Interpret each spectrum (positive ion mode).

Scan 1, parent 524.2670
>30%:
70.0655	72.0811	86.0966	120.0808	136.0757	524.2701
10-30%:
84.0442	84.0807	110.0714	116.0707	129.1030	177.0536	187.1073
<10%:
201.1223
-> Ion formula probably C22H39N5NaO8+. Another ion of the same compound would help confirm this. Confidence 0.57. Elutes at 2.4 min.
Annotated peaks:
  m/z 524.2701 C22H39N5NaO8+ (precursor)
  m/z 187.1073 C8H15N2O3+
  m/z 177.0536 C8H7N3O2+•
  m/z 136.0757 C8H10NO+
  m/z 129.1030 C6H13N2O+
  m/z 116.0707 C5H10NO2+
  m/z 110.0714 C5H8N3+
  m/z 86.0966 C5H12N+
  m/z 84.0807 C5H10N+
  m/z 84.0442 C4H6NO+
  m/z 72.0811 C4H10N+
  m/z 70.0655 C4H8N+

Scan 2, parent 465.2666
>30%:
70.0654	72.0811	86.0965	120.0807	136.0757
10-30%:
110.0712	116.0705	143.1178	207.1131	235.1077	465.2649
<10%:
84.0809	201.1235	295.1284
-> Likely formula C21H38N4O6 ([M+Na]+, ion C21H38N4NaO6+). Another ion of the same compound would help confirm this. Confidence 0.79. Elutes at 2.4 min.
Annotated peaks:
  m/z 465.2649 C21H38N4NaO6+ (precursor)
  m/z 295.1284 C14H19N2O5+ (loss of C7H19N2NaO)
  m/z 235.1077 C12H15N2O3+
  m/z 207.1131 C11H15N2O2+
  m/z 201.1235 C9H17N2O3+
  m/z 143.1178 C7H15N2O+
  m/z 136.0757 C8H10NO+
  m/z 116.0705 C5H10NO2+
  m/z 110.0712 C5H8N3+
  m/z 86.0965 C5H12N+
  m/z 84.0809 C5H10N+
  m/z 72.0811 C4H10N+
  m/z 70.0654 C4H8N+

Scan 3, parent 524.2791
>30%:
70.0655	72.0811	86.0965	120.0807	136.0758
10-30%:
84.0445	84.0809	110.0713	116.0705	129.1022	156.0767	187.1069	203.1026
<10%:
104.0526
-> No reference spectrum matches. Candidate ion formulas, none certain: C26H42N3O6S+ (100% of fragment height). Small ions: 156.0767 C6H10N3O2+, 136.0758 C8H10NO+, 129.1022 C6H13N2O+, 116.0705 C5H10NO2+, 110.0713 C5H8N3+, 86.0965 C5H12N+, 84.0809 C5H10N+, 84.0445 C4H6NO+, 72.0811 C4H10N+, 70.0655 C4H8N+. Commonly read as 136.0758 (tyrosine immonium), 110.0713 (histidine immonium), 86.0965 (leucine or isoleucine immonium), though other structures fit. Elutes at 2.4 min.

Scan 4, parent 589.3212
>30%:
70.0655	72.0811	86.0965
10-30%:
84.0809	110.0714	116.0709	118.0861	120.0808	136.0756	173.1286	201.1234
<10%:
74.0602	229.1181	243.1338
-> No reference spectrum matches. No formula scored well. Small ions: 173.1286 C8H17N2O2+, 118.0861 C5H12NO2+, 116.0709 C5H10NO2+, 86.0965 C5H12N+, 84.0809 C5H10N+, 74.0602 C3H8NO+, 72.0811 C4H10N+, 70.0655 C4H8N+. Commonly read as 86.0965 (leucine or isoleucine immonium), 70.0655 (proline immonium), though other structures fit. Elutes at 2.4 min.

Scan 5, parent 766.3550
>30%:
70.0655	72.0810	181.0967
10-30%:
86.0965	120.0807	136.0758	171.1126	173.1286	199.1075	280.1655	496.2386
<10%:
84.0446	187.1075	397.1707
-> Likely formula C41H47N7O8 ([M+H]+, ion C41H48N7O8+). Likely class: Carboxylic acids and derivatives. Confidence 0.72. Elutes at 2.4 min.
Annotated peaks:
  m/z 280.1655 C14H22N3O3+
  m/z 199.1075 C9H15N2O3+
  m/z 187.1075 C8H15N2O3+
  m/z 181.0967 C9H13N2O2+
  m/z 173.1286 C8H17N2O2+
  m/z 171.1126 C8H15N2O2+
  m/z 136.0758 C8H10NO+
  m/z 86.0965 C5H12N+
  m/z 84.0446 C4H6NO+
  m/z 72.0810 C4H10N+
  m/z 70.0655 C4H8N+

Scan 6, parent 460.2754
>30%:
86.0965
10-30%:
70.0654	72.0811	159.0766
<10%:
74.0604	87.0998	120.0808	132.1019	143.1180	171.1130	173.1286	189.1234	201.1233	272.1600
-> Ion formula probably C20H38N5O7+. Confidence 0.81. Elutes at 2.4 min.
Annotated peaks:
  m/z 272.1600 C12H22N3O4+ (loss of C8H16N2O3)
  m/z 201.1233 C9H17N2O3+
  m/z 189.1234 C8H17N2O3+
  m/z 173.1286 C8H17N2O2+
  m/z 171.1130 C8H15N2O2+
  m/z 159.0766 C6H11N2O3+
  m/z 143.1180 C7H15N2O+
  m/z 132.1019 C6H14NO2+
  m/z 86.0965 C5H12N+
  m/z 74.0604 C3H8NO+
  m/z 72.0811 C4H10N+
  m/z 70.0654 C4H8N+

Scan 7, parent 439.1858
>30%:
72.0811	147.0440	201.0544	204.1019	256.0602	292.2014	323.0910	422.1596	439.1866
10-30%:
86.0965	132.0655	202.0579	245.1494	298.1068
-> Likely formula C24H26N2O6 ([M+H]+, ion C24H27N2O6+). Confidence 0.83. Elutes at 2.4 min.
Annotated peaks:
  m/z 439.1866 C24H27N2O6+ (precursor)
  m/z 422.1596 C24H24NO6+ (loss of NH3)
  m/z 323.0910 C19H15O5+ (loss of C5H12N2O)
  m/z 298.1068 C17H16NO4+ (loss of C7H11NO2)
  m/z 256.0602 C14H10NO4+ (loss of C10H17NO2)
  m/z 204.1019 C12H14NO2+
  m/z 201.0544 C12H9O3+
  m/z 147.0440 C9H7O2+
  m/z 132.0655 C5H10NO3+
  m/z 86.0965 C5H12N+
  m/z 72.0811 C4H10N+

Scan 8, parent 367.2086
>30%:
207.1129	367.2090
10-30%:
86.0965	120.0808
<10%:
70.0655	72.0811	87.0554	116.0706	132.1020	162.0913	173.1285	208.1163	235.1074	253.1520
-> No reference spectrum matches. Candidate ion formulas, none certain: C16H27N6O4+ (100% of fragment height). Small ions: 173.1285 C8H17N2O2+, 132.1020 C6H14NO2+, 116.0706 C5H10NO2+, 87.0554 C3H7N2O+, 86.0965 C5H12N+, 72.0811 C4H10N+, 70.0655 C4H8N+. Commonly read as 86.0965 (leucine or isoleucine immonium), 70.0655 (proline immonium), though other structures fit. Elutes at 2.4 min.

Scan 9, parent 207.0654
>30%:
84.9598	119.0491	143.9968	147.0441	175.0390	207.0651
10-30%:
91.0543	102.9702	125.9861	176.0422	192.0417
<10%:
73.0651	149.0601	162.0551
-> [M+H-H2O]+ of C11H12O5; best candidate, uncertain: Sinapic acid, COc1cc(C=CC(=O)O)cc(OC)c1O. Likely class: Cinnamic acids and derivatives. Confidence 0.67. Elutes at 2.4 min.
Chance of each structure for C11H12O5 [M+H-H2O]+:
  67% Sinapic acid, COc1cc(C=CC(=O)O)cc(OC)c1O
  33% not listed
Annotated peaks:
  m/z 207.0651 C11H11O4+ (precursor)
  m/z 192.0417 C10H8O4+•
  m/z 175.0390 C10H7O3+ (loss of CH4O)
  m/z 149.0601 C9H9O2+ (loss of C2H2O2)
  m/z 147.0441 C9H7O2+ (loss of C2H4O2)
  m/z 119.0491 C8H7O+ (loss of C3H4O3)
  m/z 91.0543 C7H7+ (loss of C4H4O4)

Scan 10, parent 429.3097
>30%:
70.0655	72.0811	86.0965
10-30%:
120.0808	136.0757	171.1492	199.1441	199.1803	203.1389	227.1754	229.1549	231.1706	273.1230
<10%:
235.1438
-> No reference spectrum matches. Candidate ion formulas, none certain: C26H41N2O3+ (94% of fragment height). Small ions: 136.0757 C8H10NO+, 86.0965 C5H12N+, 72.0811 C4H10N+, 70.0655 C4H8N+. Commonly read as 136.0757 (tyrosine immonium), 86.0965 (leucine or isoleucine immonium), 70.0655 (proline immonium), though other structures fit. Elutes at 2.5 min.

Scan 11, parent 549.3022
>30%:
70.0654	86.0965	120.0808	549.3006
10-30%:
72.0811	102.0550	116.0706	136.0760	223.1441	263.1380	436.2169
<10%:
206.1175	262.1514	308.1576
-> Ion formula probably C24H42N6NaO7+. Another ion of the same compound would help confirm this. Confidence 0.75. Elutes at 2.5 min.
Annotated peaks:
  m/z 549.3006 C24H42N6NaO7+ (precursor)
  m/z 263.1380 C14H19N2O3+
  m/z 223.1441 C12H19N2O2+
  m/z 206.1175 C12H16NO2+
  m/z 136.0760 C8H10NO+
  m/z 116.0706 C5H10NO2+
  m/z 102.0550 C4H8NO2+
  m/z 86.0965 C5H12N+
  m/z 72.0811 C4H10N+
  m/z 70.0654 C4H8N+

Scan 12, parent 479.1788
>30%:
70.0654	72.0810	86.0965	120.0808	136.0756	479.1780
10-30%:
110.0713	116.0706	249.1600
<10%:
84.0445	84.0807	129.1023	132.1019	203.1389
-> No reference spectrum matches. No formula scored well. Small ions: 136.0756 C8H10NO+, 132.1019 C6H14NO2+, 129.1023 C6H13N2O+, 116.0706 C5H10NO2+, 110.0713 C5H8N3+, 86.0965 C5H12N+, 84.0807 C5H10N+, 84.0445 C4H6NO+, 72.0810 C4H10N+, 70.0654 C4H8N+. Commonly read as 136.0756 (tyrosine immonium), 86.0965 (leucine or isoleucine immonium), 70.0654 (proline immonium), though other structures fit. Elutes at 2.5 min.

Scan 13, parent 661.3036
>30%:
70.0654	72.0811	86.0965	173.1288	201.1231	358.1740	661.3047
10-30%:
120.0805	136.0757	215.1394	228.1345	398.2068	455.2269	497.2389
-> Likely formula C30H46N4O11 ([M+Na]+, ion C30H46N4NaO11+). Confidence 0.89. Elutes at 2.5 min.
Chance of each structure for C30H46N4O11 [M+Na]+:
  9% CC(C)CC(NC(=O)C(NCC(=O)C(O)C(O)C(O)CO)C(C)O)C(=O)NC(Cc1ccccc1)C(=O)N1CCCC1C(=O)O (in silico)
  7% CC(C)CC(NC(=O)C1CCCN1C(=O)C(NCC(=O)C(O)C(O)C(O)CO)C(C)O)C(=O)NC(Cc1ccccc1)C(=O)O (in silico)
  84% not listed
Annotated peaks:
  m/z 661.3047 C30H46N4NaO11+ (precursor)
  m/z 358.1740 C17H25N3NaO4+
  m/z 228.1345 C10H18N3O3+
  m/z 215.1394 C10H19N2O3+
  m/z 201.1231 C9H17N2O3+
  m/z 173.1288 C8H17N2O2+
  m/z 136.0757 C8H10NO+
  m/z 86.0965 C5H12N+
  m/z 72.0811 C4H10N+
  m/z 70.0654 C4H8N+

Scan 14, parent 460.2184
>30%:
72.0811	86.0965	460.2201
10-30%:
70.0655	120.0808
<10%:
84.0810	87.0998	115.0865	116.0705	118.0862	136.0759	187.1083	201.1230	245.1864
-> Likely formula C25H31N3O4 ([M+Na]+, ion C25H31N3NaO4+). Confidence 0.71. Elutes at 2.5 min.
Chance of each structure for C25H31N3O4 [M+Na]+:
  14% Dicoumaroyl Spermidine, O=C(C=Cc1ccc(O)cc1)NCCCCNCCCNC(=O)C=Cc1ccc(O)cc1
  13% O=C1CC(c2ccc(O)cc2)NCCCN(C(=O)C=Cc2ccc(O)cc2)CCCCN1
  8% Lunarine, O=C1CCC23C=CC(=O)NCCCCNCCCNC(=O)C=Cc4ccc(c2c4)OC3C1
  65% not listed
Annotated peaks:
  m/z 460.2201 C25H31N3NaO4+ (precursor)
  m/z 201.1230 C9H17N2O3+
  m/z 136.0759 C8H10NO+
  m/z 118.0862 C5H12NO2+
  m/z 116.0705 C5H10NO2+
  m/z 115.0865 C5H11N2O+
  m/z 86.0965 C5H12N+
  m/z 84.0810 C5H10N+
  m/z 72.0811 C4H10N+
  m/z 70.0655 C4H8N+

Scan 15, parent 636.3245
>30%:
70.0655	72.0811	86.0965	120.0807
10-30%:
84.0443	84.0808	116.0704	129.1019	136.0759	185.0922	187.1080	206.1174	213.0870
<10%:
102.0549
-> Ion formula probably C30H46N5O10+. Confidence 0.56. Elutes at 2.5 min.
Annotated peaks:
  m/z 213.0870 C9H13N2O4+
  m/z 206.1174 C12H16NO2+
  m/z 187.1080 C8H15N2O3+
  m/z 185.0922 C8H13N2O3+
  m/z 136.0759 C8H10NO+
  m/z 129.1019 C6H13N2O+
  m/z 116.0704 C5H10NO2+
  m/z 102.0549 C4H8NO2+
  m/z 86.0965 C5H12N+
  m/z 84.0808 C5H10N+
  m/z 84.0443 C4H6NO+
  m/z 72.0811 C4H10N+
  m/z 70.0655 C4H8N+

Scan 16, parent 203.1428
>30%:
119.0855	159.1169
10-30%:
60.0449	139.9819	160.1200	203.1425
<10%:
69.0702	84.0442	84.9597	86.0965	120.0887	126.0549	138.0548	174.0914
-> Ion formula C14H19O+; adduct and structure open. This scan alone may not settle the call. Confidence 0.97. Elutes at 2.5 min.
Annotated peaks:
  m/z 203.1425 C14H19O+ (precursor)
  m/z 159.1169 C12H15+ (loss of C2H4O)
  m/z 119.0855 C9H11+ (loss of C5H8O)
  m/z 69.0702 C5H9+ (loss of C9H10O)

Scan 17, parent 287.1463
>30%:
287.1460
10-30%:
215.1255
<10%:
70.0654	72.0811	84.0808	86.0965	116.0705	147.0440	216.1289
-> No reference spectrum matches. No formula scored well. Small ions: 86.0965 C5H12N+, 72.0811 C4H10N+. Elutes at 2.5 min.

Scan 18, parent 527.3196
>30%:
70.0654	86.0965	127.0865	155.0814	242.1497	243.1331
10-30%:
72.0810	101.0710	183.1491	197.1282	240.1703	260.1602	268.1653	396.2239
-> Likely formula C24H42N6O7 ([M+H]+, ion C24H43N6O7+). Likely class: Polypeptides. Confidence 0.86. Elutes at 2.5 min.
Annotated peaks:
  m/z 396.2239 C18H30N5O5+ (loss of C6H13NO2)
  m/z 268.1653 C13H22N3O3+
  m/z 260.1602 C11H22N3O4+
  m/z 243.1331 C11H19N2O4+
  m/z 242.1497 C11H20N3O3+
  m/z 240.1703 C12H22N3O2+
  m/z 197.1282 C10H17N2O2+
  m/z 183.1491 C10H19N2O+
  m/z 155.0814 C7H11N2O2+
  m/z 127.0865 C6H11N2O+
  m/z 101.0710 C4H9N2O+
  m/z 86.0965 C5H12N+
  m/z 72.0810 C4H10N+
  m/z 70.0654 C4H8N+

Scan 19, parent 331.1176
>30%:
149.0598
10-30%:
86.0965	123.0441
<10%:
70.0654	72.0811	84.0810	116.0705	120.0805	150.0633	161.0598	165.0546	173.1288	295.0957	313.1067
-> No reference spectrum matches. Candidate ion formulas, none certain: C10H25N2O6P2+ (97% of fragment height). Small ions: 123.0441 C7H7O2+, 86.0965 C5H12N+, 72.0811 C4H10N+, 70.0654 C4H8N+. Elutes at 2.5 min.

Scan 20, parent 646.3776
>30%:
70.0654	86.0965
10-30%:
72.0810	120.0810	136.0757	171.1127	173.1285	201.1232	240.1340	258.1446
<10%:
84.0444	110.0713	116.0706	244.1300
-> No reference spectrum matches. No formula scored well. Small ions: 173.1285 C8H17N2O2+, 136.0757 C8H10NO+, 116.0706 C5H10NO2+, 110.0713 C5H8N3+, 86.0965 C5H12N+, 84.0444 C4H6NO+, 72.0810 C4H10N+, 70.0654 C4H8N+. Commonly read as 86.0965 (leucine or isoleucine immonium), 70.0654 (proline immonium), though other structures fit. Elutes at 2.5 min.

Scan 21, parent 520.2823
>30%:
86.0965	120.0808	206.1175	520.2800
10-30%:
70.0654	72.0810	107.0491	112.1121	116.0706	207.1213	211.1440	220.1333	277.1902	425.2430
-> Likely formula C22H41N5O7S ([M+H]+, ion C22H42N5O7S+). This scan alone may not settle the call. Confidence 0.82. Elutes at 2.5 min.
Annotated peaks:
  m/z 520.2800 C22H42N5O7S+ (precursor)
  m/z 425.2430 C17H37N4O6S+ (loss of C5H5NO)
  m/z 277.1902 C16H25N2O2+
  m/z 220.1333 C13H18NO2+
  m/z 211.1440 C11H19N2O2+
  m/z 206.1175 C12H16NO2+
  m/z 116.0706 C5H10NO2+
  m/z 112.1121 C7H14N+
  m/z 107.0491 C7H7O+
  m/z 86.0965 C5H12N+
  m/z 72.0810 C4H10N+
  m/z 70.0654 C4H8N+

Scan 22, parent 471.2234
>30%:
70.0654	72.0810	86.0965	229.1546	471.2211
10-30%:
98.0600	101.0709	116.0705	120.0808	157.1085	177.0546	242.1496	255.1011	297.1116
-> Ion formula probably C24H31N4O6+. Another ion of the same compound would help confirm this. Confidence 0.71. Elutes at 2.5 min.
Annotated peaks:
  m/z 471.2211 C24H31N4O6+ (precursor)
  m/z 297.1116 C18H17O4+ (loss of C6H14N4O2)
  m/z 255.1011 C16H15O3+
  m/z 242.1496 C11H20N3O3+
  m/z 229.1546 C11H21N2O3+
  m/z 177.0546 C10H9O3+
  m/z 157.1085 C6H13N4O+
  m/z 116.0705 C5H10NO2+
  m/z 101.0709 C4H9N2O+
  m/z 98.0600 C5H8NO+
  m/z 86.0965 C5H12N+
  m/z 72.0810 C4H10N+
  m/z 70.0654 C4H8N+

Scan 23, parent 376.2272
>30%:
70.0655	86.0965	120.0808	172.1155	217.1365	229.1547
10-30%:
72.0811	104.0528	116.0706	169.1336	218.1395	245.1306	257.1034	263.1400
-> Ion formula probably C17H34N3O4S+. This scan alone may not settle the call. Confidence 0.50. Elutes at 2.5 min.
Annotated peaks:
  m/z 245.1306 C11H21N2O2S+ (loss of C6H13NO2)
  m/z 229.1547 C11H21N2O3+ (loss of C6H13NOS)
  m/z 217.1365 C10H21N2OS+ (loss of C7H13NO3)
  m/z 172.1155 C9H18NS+
  m/z 169.1336 C9H17N2O+
  m/z 116.0706 C5H10NO2+
  m/z 104.0528 C4H10NS+
  m/z 86.0965 C5H12N+
  m/z 72.0811 C4H10N+
  m/z 70.0655 C4H8N+

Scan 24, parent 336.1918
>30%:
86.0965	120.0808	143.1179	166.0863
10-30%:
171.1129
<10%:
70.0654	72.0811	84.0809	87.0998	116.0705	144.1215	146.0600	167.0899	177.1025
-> [M+H]+ of C17H25N3O4; a weak lead is Gly-Leu-Phe, CC(C)CC(NC(=O)CN)C(=O)NC(Cc1ccccc1)C(=O)O or something close to it. Confidence 0.52. Elutes at 2.5 min.
Chance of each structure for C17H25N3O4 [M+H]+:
  29% Gly-Leu-Phe, CC(C)CC(NC(=O)CN)C(=O)NC(Cc1ccccc1)C(=O)O
  5% Gly-Phe-Leu, CC(C)CC(NC(=O)C(Cc1ccccc1)NC(=O)CN)C(=O)O
  5% Gly-Phe-Ile, CCC(C)C(NC(=O)C(Cc1ccccc1)NC(=O)CN)C(=O)O
  5% Gly-Ile-Phe, CCC(C)C(NC(=O)CN)C(=O)NC(Cc1ccccc1)C(=O)O
  56% not listed
Annotated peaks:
  m/z 177.1025 C10H13N2O+ (loss of C7H13NO3)
  m/z 171.1129 C8H15N2O2+ (loss of C9H11NO2)
  m/z 166.0863 C9H12NO2+ (loss of C8H14N2O2)
  m/z 146.0600 C9H8NO+ (loss of C8H18N2O3)
  m/z 143.1179 C7H15N2O+ (loss of C10H11NO3)
  m/z 116.0705 C5H10NO2+
  m/z 86.0965 C5H12N+
  m/z 72.0811 C4H10N+
  m/z 70.0654 C4H8N+

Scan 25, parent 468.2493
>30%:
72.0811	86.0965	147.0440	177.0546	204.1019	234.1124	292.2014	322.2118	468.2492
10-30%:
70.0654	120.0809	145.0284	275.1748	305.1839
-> [M+H]+ of C26H33N3O5; a weak lead is COc1cc(C=CC(=O)NCCCNCCCCNC(=O)C=Cc2ccc(O)cc2)ccc1O or something close to it. Confidence 0.52. Elutes at 2.5 min.
Chance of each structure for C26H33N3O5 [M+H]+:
  18% COc1cc(C=CC(=O)N(CCCCN)CCCNC(=O)C=Cc2ccc(O)cc2)ccc1O
  10% COc1cc(C=CC(=O)NCCCN(CCCCN)C(=O)C=Cc2ccc(O)cc2)ccc1O
  4% COc1cc(C=CC(=O)NCCCCNCCCNC(=O)C=Cc2ccc(O)cc2)ccc1O
  4% COc1cc(C=CC(=O)NCCCNCCCCNC(=O)C=Cc2ccc(O)cc2)ccc1O
  64% not listed
Annotated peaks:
  m/z 468.2492 C26H34N3O5+ (precursor)
  m/z 322.2118 C17H28N3O3+ (loss of C9H6O2)
  m/z 292.2014 C16H26N3O2+ (loss of C10H8O3)
  m/z 275.1748 C16H23N2O2+ (loss of C10H11NO3)
  m/z 234.1124 C13H16NO3+
  m/z 204.1019 C12H14NO2+
  m/z 177.0546 C10H9O3+
  m/z 147.0440 C9H7O2+
  m/z 145.0284 C9H5O2+
  m/z 86.0965 C5H12N+
  m/z 72.0811 C4H10N+
  m/z 70.0654 C4H8N+

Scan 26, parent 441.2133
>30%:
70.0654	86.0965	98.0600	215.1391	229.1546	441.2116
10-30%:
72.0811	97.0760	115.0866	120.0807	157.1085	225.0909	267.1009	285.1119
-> [M+H]+ of C23H28N4O5; a weak lead is Phe-Gln-Phe, NC(=O)CCC(NC(=O)C(N)Cc1ccccc1)C(=O)NC(Cc1ccccc1)C(=O)O or something close to it. This scan alone may not settle the call. Confidence 0.63. Elutes at 2.5 min.
Chance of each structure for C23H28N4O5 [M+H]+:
  63% Phe-Gln-Phe, NC(=O)CCC(NC(=O)C(N)Cc1ccccc1)C(=O)NC(Cc1ccccc1)C(=O)O
  37% not listed
Annotated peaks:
  m/z 441.2116 C23H29N4O5+ (precursor)
  m/z 285.1119 C17H17O4+ (loss of C6H12N4O)
  m/z 267.1009 C17H15O3+ (loss of C6H14N4O2)
  m/z 229.1546 C11H21N2O3+
  m/z 225.0909 C15H13O2+
  m/z 215.1391 C10H19N2O3+
  m/z 157.1085 C6H13N4O+
  m/z 115.0866 C5H11N2O+
  m/z 98.0600 C5H8NO+
  m/z 97.0760 C5H9N2+
  m/z 86.0965 C5H12N+
  m/z 72.0811 C4H10N+
  m/z 70.0654 C4H8N+

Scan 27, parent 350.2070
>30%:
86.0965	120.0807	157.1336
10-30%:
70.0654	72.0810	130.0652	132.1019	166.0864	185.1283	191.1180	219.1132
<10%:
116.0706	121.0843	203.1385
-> Likely formula C18H27N3O4 ([M+H]+, ion C18H28N3O4+). Likely class: Polypeptides. Confidence 0.99. Elutes at 2.5 min.
Chance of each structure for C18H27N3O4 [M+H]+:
  8% Ala-Ile-Phe, CCC(C)C(NC(=O)C(C)N)C(=O)NC(Cc1ccccc1)C(=O)O
  5% Leu-Ala-Phe, CC(C)CC(N)C(=O)NC(C)C(=O)NC(Cc1ccccc1)C(=O)O
  87% not listed
Annotated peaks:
  m/z 219.1132 C12H15N2O2+ (loss of C6H13NO2)
  m/z 203.1385 C9H19N2O3+ (loss of C9H9NO)
  m/z 191.1180 C11H15N2O+ (loss of C7H13NO3)
  m/z 185.1283 C9H17N2O2+ (loss of C9H11NO2)
  m/z 166.0864 C9H12NO2+ (loss of C9H16N2O2)
  m/z 157.1336 C8H17N2O+ (loss of C10H11NO3)
  m/z 132.1019 C6H14NO2+
  m/z 130.0652 C9H8N+
  m/z 116.0706 C5H10NO2+
  m/z 86.0965 C5H12N+
  m/z 72.0810 C4H10N+
  m/z 70.0654 C4H8N+

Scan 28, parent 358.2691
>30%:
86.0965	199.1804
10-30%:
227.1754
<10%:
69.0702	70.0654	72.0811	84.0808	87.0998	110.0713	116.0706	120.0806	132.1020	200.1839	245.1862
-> Likely formula C18H35N3O4 ([M+H]+, ion C18H36N3O4+). Confidence 0.97. Elutes at 2.5 min.
Chance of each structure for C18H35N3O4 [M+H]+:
  15% Leu-leu-leu, CC(C)CC(N)C(=O)NC(CC(C)C)C(=O)NC(CC(C)C)C(=O)O
  4% Ile-Ile-Ile, CCC(C)C(N)C(=O)NC(C(=O)NC(C(=O)O)C(C)CC)C(C)CC
  81% not listed
Annotated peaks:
  m/z 245.1862 C12H25N2O3+ (loss of C6H11NO)
  m/z 227.1754 C12H23N2O2+ (loss of C6H13NO2)
  m/z 199.1804 C11H23N2O+ (loss of C7H13NO3)
  m/z 116.0706 C5H10NO2+
  m/z 86.0965 C5H12N+
  m/z 72.0811 C4H10N+
  m/z 70.0654 C4H8N+

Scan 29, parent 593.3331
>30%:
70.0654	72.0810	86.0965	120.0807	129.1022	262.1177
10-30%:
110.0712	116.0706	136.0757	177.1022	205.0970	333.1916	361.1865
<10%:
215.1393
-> Ion formula probably C33H45N4O6+. This spectrum alone may not be enough to confirm it. Confidence 0.71. Elutes at 2.6 min.
Chance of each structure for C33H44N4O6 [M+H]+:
  10% CCC1=C(C)C(Cc2[nH]c(C=C3N=C(CC4NC(=O)C(C)C4CC)C(C)=C3CCC(=O)O)c(CCC(=O)O)c2C)NC1=O (in silico)
  90% not listed
Annotated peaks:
  m/z 361.1865 C18H25N4O4+
  m/z 333.1916 C17H25N4O3+
  m/z 262.1177 C13H16N3O3+
  m/z 215.1393 C10H19N2O3+
  m/z 205.0970 C11H13N2O2+
  m/z 177.1022 C10H13N2O+
  m/z 136.0757 C8H10NO+
  m/z 129.1022 C6H13N2O+
  m/z 116.0706 C5H10NO2+
  m/z 110.0712 C5H8N3+
  m/z 86.0965 C5H12N+
  m/z 72.0810 C4H10N+
  m/z 70.0654 C4H8N+

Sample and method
Species: Mus musculus
MS platform: Q Exactive
Run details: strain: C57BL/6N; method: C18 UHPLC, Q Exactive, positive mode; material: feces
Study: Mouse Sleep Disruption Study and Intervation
